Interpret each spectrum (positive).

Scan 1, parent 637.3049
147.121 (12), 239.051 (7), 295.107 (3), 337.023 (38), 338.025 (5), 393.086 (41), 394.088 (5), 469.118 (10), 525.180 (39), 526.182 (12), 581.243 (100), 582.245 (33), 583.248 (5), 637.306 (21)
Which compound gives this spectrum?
Best ion formula, uncertain: C33H51O8P2+. RT 452 s.
Fragment ions: 393.086: C15H23O8P2+; 469.118: C21H27O8P2+; 525.180: C25H35O8P2+; 581.243: C29H43O8P2+ loss of C4H8; 637.306: precursor

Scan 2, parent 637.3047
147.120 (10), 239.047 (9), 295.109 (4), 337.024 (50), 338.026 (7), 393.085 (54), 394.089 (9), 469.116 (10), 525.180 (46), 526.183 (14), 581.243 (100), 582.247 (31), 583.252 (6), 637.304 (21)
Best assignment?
Best ion formula, uncertain: C33H51O8P2+. Another ion of the same compound would help confirm this. RT 453 s.

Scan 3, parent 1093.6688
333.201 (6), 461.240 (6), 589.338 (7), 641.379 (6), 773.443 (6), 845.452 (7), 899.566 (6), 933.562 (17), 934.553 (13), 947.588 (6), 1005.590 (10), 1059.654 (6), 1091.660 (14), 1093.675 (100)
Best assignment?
A weak lead: PI 52:10, C61H99O13P, [M+Na]+. Another ion of the same compound would help confirm this. RT 460 s.
Fragment ions: 933.562: C53H83NaO10P+; 934.553: C49H84NaO13P+•; 1005.590: C56H87NaO12P+ loss of C5H12O; 1093.675: precursor

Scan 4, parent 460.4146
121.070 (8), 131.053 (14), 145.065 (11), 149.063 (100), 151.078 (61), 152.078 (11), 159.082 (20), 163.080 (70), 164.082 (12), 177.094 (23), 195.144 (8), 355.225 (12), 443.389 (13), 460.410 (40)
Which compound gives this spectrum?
Best ion formula, uncertain: C30H54NO2+. This spectrum alone may not be enough to confirm it. Some main peaks are unassigned, so the spectrum may be mixed. RT 465 s.

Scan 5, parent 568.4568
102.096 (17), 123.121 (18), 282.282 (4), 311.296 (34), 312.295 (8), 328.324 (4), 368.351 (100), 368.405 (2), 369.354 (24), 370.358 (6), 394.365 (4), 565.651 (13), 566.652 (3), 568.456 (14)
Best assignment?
Best ion formula, uncertain: C33H62NO6+. A better scan would help confirm this. RT 446 s.

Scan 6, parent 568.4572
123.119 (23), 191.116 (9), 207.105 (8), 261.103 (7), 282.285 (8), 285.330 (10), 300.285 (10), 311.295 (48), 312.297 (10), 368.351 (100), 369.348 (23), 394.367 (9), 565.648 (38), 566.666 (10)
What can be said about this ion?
Best ion formula, uncertain: C33H62NO6+. A better scan would help confirm this. RT 448 s.

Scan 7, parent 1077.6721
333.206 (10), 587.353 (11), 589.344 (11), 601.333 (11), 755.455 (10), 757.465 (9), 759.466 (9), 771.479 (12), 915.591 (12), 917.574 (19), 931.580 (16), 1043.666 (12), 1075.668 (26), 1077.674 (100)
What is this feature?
No confident formula. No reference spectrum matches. RT 462 s.

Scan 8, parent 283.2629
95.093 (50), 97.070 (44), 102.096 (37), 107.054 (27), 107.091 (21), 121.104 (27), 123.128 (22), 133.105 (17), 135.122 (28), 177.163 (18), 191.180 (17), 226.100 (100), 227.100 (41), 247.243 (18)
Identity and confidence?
Best ion formula, uncertain: C18H35O2+. Some main peaks are unassigned, so the spectrum may be mixed. RT 469 s.

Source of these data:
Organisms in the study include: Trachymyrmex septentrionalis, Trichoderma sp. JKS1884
Mass spectrometer: maXis
Time: day 0
Material: ants
Extract: dichloromethane:methanol 2:1
Treatment: Trichoderma sp. JKS1884
Study: Trachymyrmex septentrionalis fungus garden - time-course colonization with JKS1884
Accession: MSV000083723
